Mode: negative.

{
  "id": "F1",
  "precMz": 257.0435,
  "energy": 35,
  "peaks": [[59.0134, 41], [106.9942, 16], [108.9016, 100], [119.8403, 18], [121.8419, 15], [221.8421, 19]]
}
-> Likely inorganic or metal-containing ion. Confidence 0.80. Elutes at 109 s.

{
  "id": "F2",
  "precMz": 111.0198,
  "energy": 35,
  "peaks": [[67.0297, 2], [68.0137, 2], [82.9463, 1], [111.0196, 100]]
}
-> C4H3N2O2-; most likely C4H4N2O2 as [M-H]-. No structure assigned. Confidence 0.88. Elutes at 109 s.
Assigned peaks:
111.0196: precursor
68.0137: C3H2NO- (HNCO lost)
67.0297: C3H3N2- (CO2 lost)
Possible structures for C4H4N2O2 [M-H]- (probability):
Uracil, O=c1cc[nH]c(=O)[nH]1: 0.32
4-hydroxy-1H-pyrimidin-6-one, O=c1cc(O)nc[nH]1: 0.04
4-methanimidoyl-3H-1,3-oxazol-2-one, N=Cc1coc(=O)[nH]1: 0.04
none of these: 0.60

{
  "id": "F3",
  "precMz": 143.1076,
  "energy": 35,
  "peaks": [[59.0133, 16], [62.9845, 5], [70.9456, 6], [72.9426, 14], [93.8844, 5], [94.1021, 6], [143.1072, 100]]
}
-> Best ion formula, uncertain: C8H15O2-. Elutes at 110 s.

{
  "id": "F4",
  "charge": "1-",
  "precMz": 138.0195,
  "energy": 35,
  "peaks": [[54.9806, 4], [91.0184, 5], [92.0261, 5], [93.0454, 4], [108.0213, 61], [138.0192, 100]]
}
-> C6H4NO3-; most likely C6H5NO3 as [M-H]-. No structure assigned. Elutes at 110 s.

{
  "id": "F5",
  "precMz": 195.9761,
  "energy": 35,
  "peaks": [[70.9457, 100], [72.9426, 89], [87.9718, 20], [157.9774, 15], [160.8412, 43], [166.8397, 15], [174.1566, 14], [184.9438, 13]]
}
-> Likely inorganic or metal-containing ion. Confidence 0.80. Elutes at 110 s.

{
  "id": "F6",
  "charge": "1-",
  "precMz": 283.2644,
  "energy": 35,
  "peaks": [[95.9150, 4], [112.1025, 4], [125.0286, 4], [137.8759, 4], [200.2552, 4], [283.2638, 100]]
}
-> Best ion formula, uncertain: C18H35O2-. Elutes at 110 s.

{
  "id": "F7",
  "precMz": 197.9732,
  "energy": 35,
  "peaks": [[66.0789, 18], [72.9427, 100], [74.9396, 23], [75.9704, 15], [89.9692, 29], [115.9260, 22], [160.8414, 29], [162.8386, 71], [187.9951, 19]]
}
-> Likely inorganic or metal-containing ion. Confidence 0.80. Elutes at 111 s.

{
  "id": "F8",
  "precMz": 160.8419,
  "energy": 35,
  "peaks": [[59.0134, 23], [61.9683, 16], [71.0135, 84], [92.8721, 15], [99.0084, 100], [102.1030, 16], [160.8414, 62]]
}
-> Formula: undetermined. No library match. Elutes at 111 s.

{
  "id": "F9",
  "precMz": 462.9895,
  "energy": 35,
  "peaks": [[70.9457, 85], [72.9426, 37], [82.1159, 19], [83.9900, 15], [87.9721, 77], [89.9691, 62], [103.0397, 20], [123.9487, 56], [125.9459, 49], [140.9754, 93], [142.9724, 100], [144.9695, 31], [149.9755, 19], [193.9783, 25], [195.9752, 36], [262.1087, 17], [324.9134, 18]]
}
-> Likely inorganic or metal-containing ion. Confidence 0.80. Elutes at 111 s.

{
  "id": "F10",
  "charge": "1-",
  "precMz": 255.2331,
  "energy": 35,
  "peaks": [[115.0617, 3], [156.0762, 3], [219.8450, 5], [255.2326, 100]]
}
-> Best ion formula, uncertain: C16H31O2-. Elutes at 112 s.

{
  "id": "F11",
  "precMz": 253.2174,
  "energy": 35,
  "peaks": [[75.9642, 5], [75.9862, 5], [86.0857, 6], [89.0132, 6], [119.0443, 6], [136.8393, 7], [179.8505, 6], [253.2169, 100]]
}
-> Best ion formula, uncertain: C16H29O2-. Elutes at 112 s.

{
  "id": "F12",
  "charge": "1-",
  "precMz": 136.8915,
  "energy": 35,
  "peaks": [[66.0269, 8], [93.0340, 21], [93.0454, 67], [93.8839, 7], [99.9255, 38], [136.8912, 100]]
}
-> Formula: undetermined. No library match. Elutes at 112 s.

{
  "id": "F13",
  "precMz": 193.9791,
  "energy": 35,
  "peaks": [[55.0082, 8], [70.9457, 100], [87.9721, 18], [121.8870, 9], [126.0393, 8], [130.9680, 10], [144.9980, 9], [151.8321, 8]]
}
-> Likely inorganic or metal-containing ion. Confidence 0.65. Elutes at 112 s.

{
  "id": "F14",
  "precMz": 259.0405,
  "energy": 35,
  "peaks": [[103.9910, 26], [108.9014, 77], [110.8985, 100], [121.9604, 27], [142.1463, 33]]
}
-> Likely inorganic or metal-containing ion. Confidence 0.65. Elutes at 113 s.

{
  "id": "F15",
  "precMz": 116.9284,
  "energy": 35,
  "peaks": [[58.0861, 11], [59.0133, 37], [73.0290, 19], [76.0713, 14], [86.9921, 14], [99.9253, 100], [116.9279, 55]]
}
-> Formula: undetermined. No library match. Elutes at 113 s.

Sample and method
Organism: Vibrio cholerae
Instrument: Thermo Fusion Orbitrap
Method: hilic neg
Strain: N16961 background
Material: bacterial cells
This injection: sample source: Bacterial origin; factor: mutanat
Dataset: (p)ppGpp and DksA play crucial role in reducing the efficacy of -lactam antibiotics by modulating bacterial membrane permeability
